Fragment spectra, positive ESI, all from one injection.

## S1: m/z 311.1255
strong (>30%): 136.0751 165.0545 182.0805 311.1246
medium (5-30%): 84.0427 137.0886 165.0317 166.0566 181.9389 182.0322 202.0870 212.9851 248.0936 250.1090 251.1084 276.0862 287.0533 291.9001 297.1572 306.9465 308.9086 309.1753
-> Likely Glutamyltyrosine, NC(CCC(=O)NC(Cc1ccc(O)cc1)C(=O)O)C(=O)O or a close isomer (C14H18N2O6, [M+H]+). Class: Carboxylic acids and derivatives. It comes off at 0.8 min.
Annotated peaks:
84.0427 C4H6NO+
136.0751 C8H10NO+
165.0545 C9H9O3+
182.0805 C9H12NO3+
202.0870 C12H12NO2+
276.0862 C14H14NO5+ (H2O + NH3 lost)
311.1246 C14H19N2O6+ (precursor)
Structure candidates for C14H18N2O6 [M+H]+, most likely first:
0.45 Glutamyltyrosine, NC(CCC(=O)NC(Cc1ccc(O)cc1)C(=O)O)C(=O)O
0.10 alpha-Glutamyl-Tyrosine, NC(CCC(=O)O)C(=O)NC(Cc1ccc(O)cc1)C(=O)O
0.03 NC(CCC(=O)NC(Cc1cccc(O)c1)C(=O)O)C(=O)O (in silico)
0.42 something else

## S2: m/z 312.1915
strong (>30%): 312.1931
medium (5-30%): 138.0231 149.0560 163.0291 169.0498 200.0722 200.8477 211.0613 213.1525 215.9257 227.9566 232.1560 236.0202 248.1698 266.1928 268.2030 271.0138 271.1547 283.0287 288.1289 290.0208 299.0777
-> Precursor loses CO2 to 268.2030. It comes off at 2.2 min.

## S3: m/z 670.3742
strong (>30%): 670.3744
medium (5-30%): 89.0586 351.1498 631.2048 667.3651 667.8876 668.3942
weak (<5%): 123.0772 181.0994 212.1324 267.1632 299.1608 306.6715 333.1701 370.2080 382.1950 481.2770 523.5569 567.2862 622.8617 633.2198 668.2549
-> Low-mass fragments fit 89.0586 C4H9O2+. It comes off at 3.0 min.

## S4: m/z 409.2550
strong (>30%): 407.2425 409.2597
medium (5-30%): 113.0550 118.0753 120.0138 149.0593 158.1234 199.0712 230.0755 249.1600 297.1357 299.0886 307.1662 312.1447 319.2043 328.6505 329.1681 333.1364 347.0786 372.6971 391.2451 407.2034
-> Precursor loses H2O to 391.2451. It comes off at 3.7 min.

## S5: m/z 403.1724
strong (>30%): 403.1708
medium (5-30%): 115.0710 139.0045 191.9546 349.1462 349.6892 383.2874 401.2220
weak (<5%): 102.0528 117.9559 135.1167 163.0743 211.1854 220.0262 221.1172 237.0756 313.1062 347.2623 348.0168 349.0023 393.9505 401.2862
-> Low-mass fragments fit 135.1167 C10H15+, 102.0528 C4H8NO2+. It comes off at 3.9 min.

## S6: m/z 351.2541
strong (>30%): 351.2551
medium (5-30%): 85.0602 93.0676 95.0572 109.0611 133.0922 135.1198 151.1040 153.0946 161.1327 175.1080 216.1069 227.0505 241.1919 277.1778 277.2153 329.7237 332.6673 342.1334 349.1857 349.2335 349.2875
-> Ion formula probably C21H35O4+. A better scan would help confirm this. It comes off at 4.3 min.

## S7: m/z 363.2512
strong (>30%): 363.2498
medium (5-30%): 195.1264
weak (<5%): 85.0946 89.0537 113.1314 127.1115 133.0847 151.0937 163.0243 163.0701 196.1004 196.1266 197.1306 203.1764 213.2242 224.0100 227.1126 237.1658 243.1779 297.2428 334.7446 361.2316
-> Low-mass fragments fit 113.1314 C8H17+. It comes off at 4.8 min.

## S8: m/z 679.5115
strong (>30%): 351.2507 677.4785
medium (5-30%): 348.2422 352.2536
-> The ion is C38H72NaO8+. Another ion of the same compound would help confirm this. It comes off at 5.0 min.

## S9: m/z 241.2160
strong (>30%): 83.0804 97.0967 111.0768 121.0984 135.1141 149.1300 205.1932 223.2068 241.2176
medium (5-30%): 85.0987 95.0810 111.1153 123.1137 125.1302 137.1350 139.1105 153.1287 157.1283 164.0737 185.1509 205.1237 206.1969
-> The ion is C15H29O2+. Much of the strong signal is not assigned to this ion. It comes off at 5.0 min.

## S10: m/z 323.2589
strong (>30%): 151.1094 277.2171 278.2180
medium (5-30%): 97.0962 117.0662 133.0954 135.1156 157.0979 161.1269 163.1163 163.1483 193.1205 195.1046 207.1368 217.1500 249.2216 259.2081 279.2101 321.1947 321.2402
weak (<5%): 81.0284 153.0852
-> Ion formula probably C20H35O3+. It comes off at 5.3 min.
Annotated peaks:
135.1156 C10H15+
151.1094 C10H15O+
163.1483 C12H19+
193.1205 C12H17O2+
207.1368 C13H19O2+
249.2216 C17H29O+ (C3H6O2 lost)
277.2171 C18H29O2+ (C2H6O lost)

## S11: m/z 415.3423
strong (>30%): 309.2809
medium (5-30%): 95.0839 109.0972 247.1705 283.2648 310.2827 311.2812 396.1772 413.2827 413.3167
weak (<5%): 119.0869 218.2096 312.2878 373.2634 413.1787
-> Ion formula probably C24H47O5+. It comes off at 5.6 min.

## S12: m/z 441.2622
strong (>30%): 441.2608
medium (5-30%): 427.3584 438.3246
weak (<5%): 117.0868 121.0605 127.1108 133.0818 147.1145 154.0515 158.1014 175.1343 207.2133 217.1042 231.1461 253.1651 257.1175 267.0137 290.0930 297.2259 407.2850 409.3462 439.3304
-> Ion formula probably C27H37O5+. The call may need more than this one scan. It comes off at 5.6 min.

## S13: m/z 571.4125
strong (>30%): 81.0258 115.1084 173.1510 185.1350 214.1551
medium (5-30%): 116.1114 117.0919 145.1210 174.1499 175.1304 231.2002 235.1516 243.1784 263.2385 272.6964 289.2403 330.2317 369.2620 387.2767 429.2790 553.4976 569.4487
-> Low-mass fragments fit 174.1499 C9H20NO2+, 117.0919 C6H13O2+. It comes off at 6.1 min.

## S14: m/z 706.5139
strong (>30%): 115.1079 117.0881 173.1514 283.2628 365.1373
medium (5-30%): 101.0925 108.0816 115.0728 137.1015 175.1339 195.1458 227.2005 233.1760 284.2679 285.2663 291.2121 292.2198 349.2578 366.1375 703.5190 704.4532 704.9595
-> Low-mass fragments fit 108.0816 C7H10N+. It comes off at 6.8 min.

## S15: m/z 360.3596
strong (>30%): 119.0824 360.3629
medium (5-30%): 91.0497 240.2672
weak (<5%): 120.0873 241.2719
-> The ion is C25H46N+. A better scan would help confirm this. It comes off at 7.4 min.

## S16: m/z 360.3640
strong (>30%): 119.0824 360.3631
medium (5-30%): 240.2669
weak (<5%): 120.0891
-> Ion formula probably C25H46N+. A better scan would help confirm this. It comes off at 7.4 min.

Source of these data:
Source: Homo sapiens
Instrument: maXis
This injection: material: skin; clinical group: healthy
Title: DrugMetabolism
Tags: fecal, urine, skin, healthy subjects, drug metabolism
